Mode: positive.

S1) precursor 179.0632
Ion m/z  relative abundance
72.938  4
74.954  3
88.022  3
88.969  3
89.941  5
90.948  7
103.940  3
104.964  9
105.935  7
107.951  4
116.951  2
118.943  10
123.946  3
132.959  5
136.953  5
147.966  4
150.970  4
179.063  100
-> Likely inorganic or metal-containing ion. Observed at 1651 s. Collision energy 30.

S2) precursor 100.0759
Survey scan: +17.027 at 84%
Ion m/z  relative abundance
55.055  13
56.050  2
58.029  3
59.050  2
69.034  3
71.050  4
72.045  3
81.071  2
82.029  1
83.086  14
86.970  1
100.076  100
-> Neutral losses: C2H4 to 72.045, CH5N to 69.034, C3H6 to 58.029, CH3NO to 55.055. By mass alone: 69.034 C4H5O+. Formula: undetermined. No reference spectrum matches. Observed at 1650 s. Collision energy 30.

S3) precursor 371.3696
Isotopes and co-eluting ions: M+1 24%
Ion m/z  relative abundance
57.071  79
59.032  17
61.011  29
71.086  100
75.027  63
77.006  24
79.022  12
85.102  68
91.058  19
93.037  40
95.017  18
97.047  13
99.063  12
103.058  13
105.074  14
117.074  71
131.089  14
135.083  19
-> By mass alone: 85.102 C6H13+, 71.086 C5H11+. Formula: undetermined. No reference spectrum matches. Observed at 1649 s. Collision energy 30.

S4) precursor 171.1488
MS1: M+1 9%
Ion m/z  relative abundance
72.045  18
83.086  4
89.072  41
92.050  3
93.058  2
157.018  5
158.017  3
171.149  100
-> Tentatively 3-Cyclohexyl-1,1-dimethylurea, CN(C)C(=O)NC1CCCCC1 (C9H18N2O, [M+H]+). Observed at 1653 s. Collision energy 30.
Peak assignments: 72.045 = C3H6NO+ (loss of C6H13N); 83.086 = C6H11+ (loss of C3H8N2O); 89.072 = C3H9N2O+ (loss of C6H10); 92.050 = C6H6N+ (loss of C3H13NO); 171.149 = C9H19N2O+ (precursor)
Structure candidates for C9H18N2O [M+H]+, most likely first: 3-Cyclohexyl-1,1-dimethylurea, CN(C)C(=O)NC1CCCCC1: 64%; something else: 36%

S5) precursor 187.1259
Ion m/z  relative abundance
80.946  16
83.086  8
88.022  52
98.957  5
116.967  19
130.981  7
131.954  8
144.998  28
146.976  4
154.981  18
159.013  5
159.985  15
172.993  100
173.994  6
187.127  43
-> Likely formula C9H18N2S ([M+H]+, ion C9H19N2S+). Some main peaks are unassigned, so the spectrum may be mixed. The spectrum may be mixed. Observed at 1652 s. Collision energy 30.

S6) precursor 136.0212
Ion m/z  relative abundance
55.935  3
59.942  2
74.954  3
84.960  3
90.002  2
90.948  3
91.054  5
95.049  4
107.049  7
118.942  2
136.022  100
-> Best ion formula, uncertain: C7H6NS+. A better scan would help confirm this. Observed at 1650 s. Collision energy 30.

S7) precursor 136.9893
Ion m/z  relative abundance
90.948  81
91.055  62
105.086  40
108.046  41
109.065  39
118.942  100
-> Likely inorganic or metal-containing ion. A better scan would help confirm this. Observed at 1653 s. Collision energy 30.

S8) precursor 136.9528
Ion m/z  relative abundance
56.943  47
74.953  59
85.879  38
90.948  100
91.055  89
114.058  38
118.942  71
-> Likely iron adduct ion: FeCH5O4+. Observed at 1651 s. Collision energy 30.

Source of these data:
Sample origin: Homo sapiens
Acquired on: Agilent 6545 QTOF
Sample: extract: 80% methanol; material: breast cancer cells; genotype: control (empty vector); strain: MDA-MB-231; chromatography: Reversed phase; Agilent InfityLab Poroshell 120 SB-C18 (100 x 2.1mm, 2.7um)
Project: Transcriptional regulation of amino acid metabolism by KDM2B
